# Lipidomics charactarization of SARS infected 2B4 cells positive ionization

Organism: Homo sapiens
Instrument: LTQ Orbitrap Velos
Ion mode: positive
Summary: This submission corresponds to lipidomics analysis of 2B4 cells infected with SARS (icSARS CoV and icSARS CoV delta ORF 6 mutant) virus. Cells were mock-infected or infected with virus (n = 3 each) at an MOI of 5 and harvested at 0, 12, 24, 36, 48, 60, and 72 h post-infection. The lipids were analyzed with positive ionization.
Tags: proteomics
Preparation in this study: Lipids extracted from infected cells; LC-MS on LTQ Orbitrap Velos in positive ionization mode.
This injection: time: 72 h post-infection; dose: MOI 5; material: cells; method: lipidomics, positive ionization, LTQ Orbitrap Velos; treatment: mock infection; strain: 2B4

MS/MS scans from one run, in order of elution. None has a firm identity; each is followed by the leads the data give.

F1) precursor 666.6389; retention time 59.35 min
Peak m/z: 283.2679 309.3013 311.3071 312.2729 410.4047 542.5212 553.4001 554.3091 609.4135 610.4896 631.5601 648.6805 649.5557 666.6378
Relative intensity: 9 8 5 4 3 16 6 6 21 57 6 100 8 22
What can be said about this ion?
Ion formula probably C42H84NO4+. Much of the strong signal is not assigned to this ion.

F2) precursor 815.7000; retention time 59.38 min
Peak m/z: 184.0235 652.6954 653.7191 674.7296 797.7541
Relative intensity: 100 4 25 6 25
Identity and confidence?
Ion formula probably C47H96N2O6P+. A better scan would help confirm this.

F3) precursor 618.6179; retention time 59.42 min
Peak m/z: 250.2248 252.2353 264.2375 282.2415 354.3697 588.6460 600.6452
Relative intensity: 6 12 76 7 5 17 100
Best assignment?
Ion formula C41H80NO2+; adduct and structure open. A better scan would help confirm this. Much of the strong signal is not assigned to this ion.

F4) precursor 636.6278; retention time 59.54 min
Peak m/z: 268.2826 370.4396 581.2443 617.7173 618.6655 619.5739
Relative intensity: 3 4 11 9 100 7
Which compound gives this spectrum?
Ion formula probably C41H82NO3+.

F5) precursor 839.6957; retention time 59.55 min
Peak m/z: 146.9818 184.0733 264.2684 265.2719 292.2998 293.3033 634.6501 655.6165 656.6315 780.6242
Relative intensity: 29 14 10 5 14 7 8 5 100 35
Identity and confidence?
Ion C47H97N2NaO6P+, likely [M+Na]+ of C47H97N2O6P; structure open.
Assigned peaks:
- 146.9818 = C2H5NaO4P+
- 264.2684 = C18H34N+
- 292.2998 = C20H38N+
- 634.6501 = C42H84NO2+
- 780.6242 = C44H88NNaO6P+ loss of C3H9N

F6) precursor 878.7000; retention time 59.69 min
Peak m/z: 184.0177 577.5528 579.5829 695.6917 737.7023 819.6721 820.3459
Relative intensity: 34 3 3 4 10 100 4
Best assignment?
Ion formula C52H97NO7P+; adduct and structure open. A better scan would help confirm this.

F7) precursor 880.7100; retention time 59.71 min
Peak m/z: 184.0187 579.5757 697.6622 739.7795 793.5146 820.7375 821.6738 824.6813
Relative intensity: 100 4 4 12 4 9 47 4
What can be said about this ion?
Ion formula probably C52H99NO7P+. A better scan would help confirm this.

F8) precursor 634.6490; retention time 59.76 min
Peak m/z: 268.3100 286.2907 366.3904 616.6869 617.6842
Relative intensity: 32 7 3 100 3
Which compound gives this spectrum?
Ion formula C42H84NO2+; adduct and structure open. A better scan would help confirm this. Much of the strong signal is not assigned to this ion.

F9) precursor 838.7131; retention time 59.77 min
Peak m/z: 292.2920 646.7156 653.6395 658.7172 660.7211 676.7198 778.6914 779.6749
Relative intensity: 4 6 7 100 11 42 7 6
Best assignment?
Ion formula C50H96NO8+; adduct and structure open. A better scan would help confirm this.

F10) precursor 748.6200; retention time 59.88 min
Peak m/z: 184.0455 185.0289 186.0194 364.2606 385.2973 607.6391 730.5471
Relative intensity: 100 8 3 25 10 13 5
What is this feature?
Candidate ion formulas, none certain: C42H87NO7P+, score 0.78. Top candidate: [M+H]+ of C42H86NO7P. Under C42H87NO7P+: fragment formulas: 607.6391 C41H83O2+, 364.2606 C18H39NO4P+.

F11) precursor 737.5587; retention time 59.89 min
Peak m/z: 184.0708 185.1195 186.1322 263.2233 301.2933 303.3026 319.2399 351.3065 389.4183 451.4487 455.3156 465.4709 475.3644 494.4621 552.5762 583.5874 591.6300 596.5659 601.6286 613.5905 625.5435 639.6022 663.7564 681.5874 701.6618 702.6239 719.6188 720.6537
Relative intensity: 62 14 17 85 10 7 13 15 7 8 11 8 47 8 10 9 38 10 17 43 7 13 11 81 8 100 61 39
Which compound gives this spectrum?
Ion formula probably C42H78N2O6P+. A better scan would help confirm this.

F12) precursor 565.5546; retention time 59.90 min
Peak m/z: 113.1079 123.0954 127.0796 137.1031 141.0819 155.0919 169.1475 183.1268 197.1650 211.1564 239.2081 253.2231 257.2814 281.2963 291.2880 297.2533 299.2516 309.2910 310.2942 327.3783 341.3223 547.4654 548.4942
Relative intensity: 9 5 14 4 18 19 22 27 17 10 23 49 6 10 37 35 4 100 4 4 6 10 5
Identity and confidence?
Ion formula probably C37H73O3+. This ion alone may not settle the call. Much of the strong signal is not assigned to this ion.

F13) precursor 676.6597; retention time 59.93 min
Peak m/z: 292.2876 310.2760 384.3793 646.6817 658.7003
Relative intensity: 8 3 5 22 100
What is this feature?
Ion formula C44H86NO3+; adduct and structure open. A better scan would help confirm this. Much of the strong signal is not assigned to this ion.

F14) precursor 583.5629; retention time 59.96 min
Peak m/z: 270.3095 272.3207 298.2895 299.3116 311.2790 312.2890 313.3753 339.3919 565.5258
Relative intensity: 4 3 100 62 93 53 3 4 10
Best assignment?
Ion formula probably C37H75O4+. A better scan would help confirm this.

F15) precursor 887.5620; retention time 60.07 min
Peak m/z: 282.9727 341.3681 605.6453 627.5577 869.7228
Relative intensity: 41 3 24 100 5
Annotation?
Ion formula probably C47H84O13P+. This ion alone may not settle the call.
Assigned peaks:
- 627.5577 = C38H75O6+

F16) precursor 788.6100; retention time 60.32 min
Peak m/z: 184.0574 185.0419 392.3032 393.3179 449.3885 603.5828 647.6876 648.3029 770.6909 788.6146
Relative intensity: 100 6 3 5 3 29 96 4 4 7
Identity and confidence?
Ion formula probably C44H87NO8P+. A better scan would help confirm this.

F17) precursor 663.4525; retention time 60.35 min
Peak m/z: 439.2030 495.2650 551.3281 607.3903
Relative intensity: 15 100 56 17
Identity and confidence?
Likely Tris(2,4-di-tert-butylphenyl)phosphate, CC(C)(C)c1ccc(OP(=O)(Oc2ccc(C(C)(C)C)cc2C(C)(C)C)Oc2ccc(C(C)(C)C)cc2C(C)(C)C)c(C(C)(C)C)c1 or a close isomer (C42H63O4P, [M+H]+).
Candidates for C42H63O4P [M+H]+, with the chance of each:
- Tris(2,4-di-tert-butylphenyl)phosphate, CC(C)(C)c1ccc(OP(=O)(Oc2ccc(C(C)(C)C)cc2C(C)(C)C)Oc2ccc(C(C)(C)C)cc2C(C)(C)C)c(C(C)(C)C)c1, p=0.40
- tris(3,5-ditert-butylphenyl) phosphate, CC(C)(C)c1cc(OP(=O)(Oc2cc(C(C)(C)C)cc(C(C)(C)C)c2)Oc2cc(C(C)(C)C)cc(C(C)(C)C)c2)cc(C(C)(C)C)c1, p=0.04
- not listed, p=0.56
Assigned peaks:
- 439.2030 = C26H32O4P+
- 495.2650 = C30H40O4P+
- 551.3281 = C34H48O4P+
- 607.3903 = C38H56O4P+ loss of C4H8

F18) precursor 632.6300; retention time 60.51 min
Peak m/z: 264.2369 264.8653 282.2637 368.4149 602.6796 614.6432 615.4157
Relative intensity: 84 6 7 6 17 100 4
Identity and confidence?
Ion formula probably C42H82NO2+. A better scan would help confirm this. Much of the strong signal is not assigned to this ion.

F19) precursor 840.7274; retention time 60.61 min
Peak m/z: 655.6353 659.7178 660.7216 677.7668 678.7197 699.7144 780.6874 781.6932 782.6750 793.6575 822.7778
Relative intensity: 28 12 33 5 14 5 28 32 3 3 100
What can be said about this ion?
Ion formula probably C50H98NO8+.
